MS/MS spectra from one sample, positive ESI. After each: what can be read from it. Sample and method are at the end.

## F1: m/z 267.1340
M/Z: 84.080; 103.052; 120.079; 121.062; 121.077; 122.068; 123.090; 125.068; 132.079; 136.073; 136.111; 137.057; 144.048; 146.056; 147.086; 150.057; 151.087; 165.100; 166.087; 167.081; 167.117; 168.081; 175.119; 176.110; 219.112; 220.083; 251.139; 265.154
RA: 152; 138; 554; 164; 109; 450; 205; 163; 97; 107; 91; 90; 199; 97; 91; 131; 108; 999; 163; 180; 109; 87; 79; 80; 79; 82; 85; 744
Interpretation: Tentative composition C13H19N2O4+. Observed at 57 s.
Ranked candidates for C13H18N2O4 [M+H]+: 17% H-Thr-Phe-OH, CC(O)C(N)C(=O)NC(Cc1ccccc1)C(=O)O; 83% other

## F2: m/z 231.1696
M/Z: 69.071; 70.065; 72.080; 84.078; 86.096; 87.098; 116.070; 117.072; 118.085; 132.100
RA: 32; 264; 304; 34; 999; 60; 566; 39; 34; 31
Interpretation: [M+H]+ of C11H22N2O3; a weak lead is H-Ile-Val-OH, CCC(C)C(N)C(=O)NC(C(=O)O)C(C)C or something close to it. Likely class: Carboxylic acids and derivatives. Observed at 58 s.
Ranked candidates for C11H22N2O3 [M+H]+: 11% H-Ile-Val-OH, CCC(C)C(N)C(=O)NC(C(=O)O)C(C)C; 9% Leucylvaline, CC(C)CC(N)C(=O)NC(C(=O)O)C(C)C; 80% other

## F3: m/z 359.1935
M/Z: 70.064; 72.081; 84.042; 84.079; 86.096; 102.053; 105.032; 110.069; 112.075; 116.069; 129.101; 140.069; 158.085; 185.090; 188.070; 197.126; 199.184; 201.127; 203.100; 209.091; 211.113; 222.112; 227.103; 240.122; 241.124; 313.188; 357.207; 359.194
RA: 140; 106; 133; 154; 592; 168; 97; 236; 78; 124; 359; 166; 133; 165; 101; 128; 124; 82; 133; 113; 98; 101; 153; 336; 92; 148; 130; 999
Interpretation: Small ions: 116.069 C5H10NO2+, 102.053 C4H8NO2+, 86.096 C5H12N+, 84.079 C5H10N+, 70.064 C4H8N+. Often a marker: 86.096 (leucine or isoleucine immonium), 84.079 (lysine or pipecolate immonium), 70.064 (proline immonium); isomers are possible. Tentative formulas, best first: C20H27N2O4+ (81% of fragment height). Observed at 64 s.

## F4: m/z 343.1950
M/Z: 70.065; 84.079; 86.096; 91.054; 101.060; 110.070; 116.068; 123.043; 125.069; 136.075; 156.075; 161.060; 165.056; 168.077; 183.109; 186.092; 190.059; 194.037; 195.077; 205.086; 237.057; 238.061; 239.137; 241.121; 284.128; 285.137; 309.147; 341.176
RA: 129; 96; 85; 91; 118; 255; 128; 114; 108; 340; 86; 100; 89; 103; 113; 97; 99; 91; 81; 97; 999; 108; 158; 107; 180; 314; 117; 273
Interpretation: Small ions: 116.068 C5H10NO2+, 101.060 C5H9O2+, 91.054 C7H7+, 84.079 C5H10N+, 70.065 C4H8N+. Observed at 65 s.

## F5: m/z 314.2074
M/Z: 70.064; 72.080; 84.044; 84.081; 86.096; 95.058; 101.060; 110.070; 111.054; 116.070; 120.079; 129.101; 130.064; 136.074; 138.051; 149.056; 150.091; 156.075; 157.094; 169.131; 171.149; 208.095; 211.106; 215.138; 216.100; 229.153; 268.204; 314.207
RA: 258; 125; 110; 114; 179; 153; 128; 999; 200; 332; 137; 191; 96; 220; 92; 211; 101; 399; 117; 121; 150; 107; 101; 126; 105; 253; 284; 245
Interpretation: Tentative composition C15H28N3O4+. This scan alone may not settle the call. Observed at 71 s.

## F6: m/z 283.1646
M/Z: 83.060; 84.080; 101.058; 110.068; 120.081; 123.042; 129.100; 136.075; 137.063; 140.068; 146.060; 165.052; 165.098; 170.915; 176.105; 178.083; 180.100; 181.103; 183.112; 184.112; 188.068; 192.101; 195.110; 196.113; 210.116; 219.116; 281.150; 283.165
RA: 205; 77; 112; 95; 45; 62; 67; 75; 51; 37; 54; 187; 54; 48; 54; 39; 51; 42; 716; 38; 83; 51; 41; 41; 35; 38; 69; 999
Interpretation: Tentative composition C14H23N2O4+. Observed at 73 s.

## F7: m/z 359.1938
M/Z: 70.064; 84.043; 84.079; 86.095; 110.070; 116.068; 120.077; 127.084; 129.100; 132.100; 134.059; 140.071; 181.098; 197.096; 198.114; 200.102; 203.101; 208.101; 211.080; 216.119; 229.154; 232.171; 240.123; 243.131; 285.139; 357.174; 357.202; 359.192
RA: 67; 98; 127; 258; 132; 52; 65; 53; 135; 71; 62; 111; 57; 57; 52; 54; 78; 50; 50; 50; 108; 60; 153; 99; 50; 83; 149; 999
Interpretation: Small ions: 86.095 C5H12N+, 84.079 C5H10N+, 84.043 C4H6NO+, 70.064 C4H8N+. Often a marker: 86.095 (leucine or isoleucine immonium), 84.079 (lysine or pipecolate immonium), 84.043 (glutamate or glutamine fragment); isomers are possible. Observed at 74 s.

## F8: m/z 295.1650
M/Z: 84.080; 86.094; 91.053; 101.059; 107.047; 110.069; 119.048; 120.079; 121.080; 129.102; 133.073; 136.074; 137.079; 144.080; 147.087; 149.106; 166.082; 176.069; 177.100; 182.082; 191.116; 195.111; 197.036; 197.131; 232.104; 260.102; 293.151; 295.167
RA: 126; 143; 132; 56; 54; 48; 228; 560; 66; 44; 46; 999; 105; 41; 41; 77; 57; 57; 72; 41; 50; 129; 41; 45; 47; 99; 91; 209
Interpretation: [M+H]+ of C15H22N2O4; probably H-Tyr-Leu-OH, CC(C)CC(NC(=O)C(N)Cc1ccc(O)cc1)C(=O)O or a near isomer. Likely class: Carboxylic acids and derivatives. Observed at 80 s.
Ranked candidates for C15H22N2O4 [M+H]+: 26% H-Tyr-Ile-OH, CCC(C)C(NC(=O)C(N)Cc1ccc(O)cc1)C(=O)O; 8% H-Tyr-Leu-OH, CC(C)CC(NC(=O)C(N)Cc1ccc(O)cc1)C(=O)O; 7% H-Leu-Tyr-OH, CC(C)CC(N)C(=O)NC(Cc1ccc(O)cc1)C(=O)O; 4% Ile-Tyr, CCC(C)C(N)C(=O)NC(Cc1ccc(O)cc1)C(=O)O; 55% other

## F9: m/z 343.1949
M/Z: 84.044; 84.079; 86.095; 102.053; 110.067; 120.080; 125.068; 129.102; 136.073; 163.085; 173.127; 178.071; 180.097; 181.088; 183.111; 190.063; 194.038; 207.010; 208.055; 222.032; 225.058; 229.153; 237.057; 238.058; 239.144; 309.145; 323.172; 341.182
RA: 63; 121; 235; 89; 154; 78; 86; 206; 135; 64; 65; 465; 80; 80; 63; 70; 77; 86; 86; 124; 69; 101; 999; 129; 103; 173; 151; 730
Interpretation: Small ions: 129.102 C6H13N2O+, 120.080 C8H10N+, 86.095 C5H12N+, 84.079 C5H10N+, 84.044 C4H6NO+. Often a marker: 86.095 (leucine or isoleucine immonium); isomers are possible. Observed at 88 s.

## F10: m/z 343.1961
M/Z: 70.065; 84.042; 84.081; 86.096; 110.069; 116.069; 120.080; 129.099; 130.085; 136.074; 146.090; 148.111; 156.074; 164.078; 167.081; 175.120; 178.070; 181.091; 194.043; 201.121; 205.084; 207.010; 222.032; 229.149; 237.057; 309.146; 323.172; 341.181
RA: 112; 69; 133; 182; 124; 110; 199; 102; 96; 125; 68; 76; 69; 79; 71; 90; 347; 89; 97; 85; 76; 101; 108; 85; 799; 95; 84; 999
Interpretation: Tentative composition C15H27N4O5+. This scan alone may not settle the call. Observed at 89 s.

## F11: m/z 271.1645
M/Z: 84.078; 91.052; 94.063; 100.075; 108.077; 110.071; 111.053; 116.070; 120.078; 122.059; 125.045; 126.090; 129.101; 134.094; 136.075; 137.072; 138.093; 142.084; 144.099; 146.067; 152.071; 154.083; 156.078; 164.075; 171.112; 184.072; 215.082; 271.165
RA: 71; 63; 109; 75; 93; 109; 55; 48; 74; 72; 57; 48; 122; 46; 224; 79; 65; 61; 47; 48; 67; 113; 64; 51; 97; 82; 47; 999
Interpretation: Small ions: 116.070 C5H10NO2+. Tentative formulas, best first: C13H23N2O4+ (68% of fragment height). Observed at 93 s.

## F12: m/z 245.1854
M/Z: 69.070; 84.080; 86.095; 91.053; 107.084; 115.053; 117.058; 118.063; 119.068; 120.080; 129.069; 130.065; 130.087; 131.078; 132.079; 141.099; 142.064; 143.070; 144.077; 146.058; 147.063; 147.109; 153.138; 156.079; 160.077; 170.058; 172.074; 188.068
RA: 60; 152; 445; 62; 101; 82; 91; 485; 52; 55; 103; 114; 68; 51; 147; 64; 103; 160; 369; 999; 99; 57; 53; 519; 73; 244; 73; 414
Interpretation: Composition C12H25N2O3+; not identified further. This scan alone may not settle the call. Observed at 95 s.

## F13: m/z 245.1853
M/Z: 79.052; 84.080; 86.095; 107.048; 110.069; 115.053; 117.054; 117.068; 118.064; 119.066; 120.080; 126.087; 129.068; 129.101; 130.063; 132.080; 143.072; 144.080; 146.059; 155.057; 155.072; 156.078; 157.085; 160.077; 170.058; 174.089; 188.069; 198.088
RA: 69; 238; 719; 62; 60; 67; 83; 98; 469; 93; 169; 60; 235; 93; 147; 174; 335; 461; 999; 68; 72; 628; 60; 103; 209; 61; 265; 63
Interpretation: Composition C12H25N2O3+; not identified further. This scan alone may not settle the call. Observed at 95 s.

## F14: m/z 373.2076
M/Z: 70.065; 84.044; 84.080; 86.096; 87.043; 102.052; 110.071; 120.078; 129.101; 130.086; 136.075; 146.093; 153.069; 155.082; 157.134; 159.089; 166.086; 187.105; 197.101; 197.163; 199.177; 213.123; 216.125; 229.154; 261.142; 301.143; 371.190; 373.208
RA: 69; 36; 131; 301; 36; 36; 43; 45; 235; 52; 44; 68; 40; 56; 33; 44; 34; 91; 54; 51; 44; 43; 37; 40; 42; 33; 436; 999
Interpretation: Tentative composition C16H29N4O6+. This scan alone may not settle the call. Observed at 100 s.

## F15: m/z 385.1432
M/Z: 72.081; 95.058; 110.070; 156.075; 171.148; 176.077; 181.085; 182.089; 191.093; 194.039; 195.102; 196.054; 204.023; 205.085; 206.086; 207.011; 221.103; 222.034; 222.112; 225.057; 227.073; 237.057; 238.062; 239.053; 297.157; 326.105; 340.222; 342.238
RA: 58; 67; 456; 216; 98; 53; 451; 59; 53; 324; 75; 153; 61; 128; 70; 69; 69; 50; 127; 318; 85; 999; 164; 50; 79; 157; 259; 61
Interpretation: Tentative composition C17H25N2O6S+. Observed at 103 s.

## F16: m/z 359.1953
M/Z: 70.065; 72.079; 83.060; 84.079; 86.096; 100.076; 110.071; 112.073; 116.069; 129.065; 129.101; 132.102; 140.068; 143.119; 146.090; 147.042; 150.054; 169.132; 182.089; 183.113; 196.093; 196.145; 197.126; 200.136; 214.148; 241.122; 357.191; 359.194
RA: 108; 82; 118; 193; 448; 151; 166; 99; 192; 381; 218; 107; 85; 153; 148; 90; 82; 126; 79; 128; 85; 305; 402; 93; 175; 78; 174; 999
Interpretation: Small ions: 146.090 C5H12N3O2+, 116.069 C5H10NO2+, 100.076 C5H10NO+, 86.096 C5H12N+, 83.060 C4H7N2+. Often a marker: 86.096 (leucine or isoleucine immonium); isomers are possible. Observed at 107 s.

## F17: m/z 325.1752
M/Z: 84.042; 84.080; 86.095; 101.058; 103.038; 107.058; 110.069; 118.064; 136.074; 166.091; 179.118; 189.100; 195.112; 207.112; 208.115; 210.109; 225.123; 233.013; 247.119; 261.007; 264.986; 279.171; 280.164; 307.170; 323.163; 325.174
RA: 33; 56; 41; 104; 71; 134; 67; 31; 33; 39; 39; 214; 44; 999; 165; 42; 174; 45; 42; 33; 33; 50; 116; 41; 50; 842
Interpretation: Tentative composition C16H25N2O5+. This scan alone may not settle the call. Observed at 108 s.

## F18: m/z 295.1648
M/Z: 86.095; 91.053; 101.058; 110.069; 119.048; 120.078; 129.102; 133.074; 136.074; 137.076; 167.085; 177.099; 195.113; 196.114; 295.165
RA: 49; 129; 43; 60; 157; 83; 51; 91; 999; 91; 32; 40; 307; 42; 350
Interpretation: [M+H]+ of C15H22N2O4; probably H-Tyr-Leu-OH, CC(C)CC(NC(=O)C(N)Cc1ccc(O)cc1)C(=O)O or a near isomer. Likely class: Carboxylic acids and derivatives. Observed at 110 s.
Ranked candidates for C15H22N2O4 [M+H]+: 15% H-Tyr-Ile-OH, CCC(C)C(NC(=O)C(N)Cc1ccc(O)cc1)C(=O)O; 9% H-Tyr-Leu-OH, CC(C)CC(NC(=O)C(N)Cc1ccc(O)cc1)C(=O)O; 76% other

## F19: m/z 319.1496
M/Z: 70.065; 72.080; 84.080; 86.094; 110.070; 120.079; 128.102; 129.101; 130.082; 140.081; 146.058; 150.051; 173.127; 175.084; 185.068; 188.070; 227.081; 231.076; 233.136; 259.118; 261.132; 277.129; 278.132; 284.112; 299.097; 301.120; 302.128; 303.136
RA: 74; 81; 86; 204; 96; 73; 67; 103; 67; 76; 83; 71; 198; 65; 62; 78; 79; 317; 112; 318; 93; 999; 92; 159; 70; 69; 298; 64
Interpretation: Tentative composition C14H19N6O3+. This scan alone may not settle the call. Observed at 115 s.

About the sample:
Source: Homo sapiens
Acquired on: maXis
Preparation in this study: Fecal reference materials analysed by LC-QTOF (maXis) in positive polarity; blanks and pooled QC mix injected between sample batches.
Study design: NIST research grade test materials of homogenized human fecal material from vegan and omnivore donors, in lyophilized and aqueous forms, were analysed by LC-MS in positive mode. Each sample was run in triplicate injections alongside blanks and pooled QC mixes.
Method: positive polarity, maXis Q-TOF
Material: homogenized human fecal material
Dataset: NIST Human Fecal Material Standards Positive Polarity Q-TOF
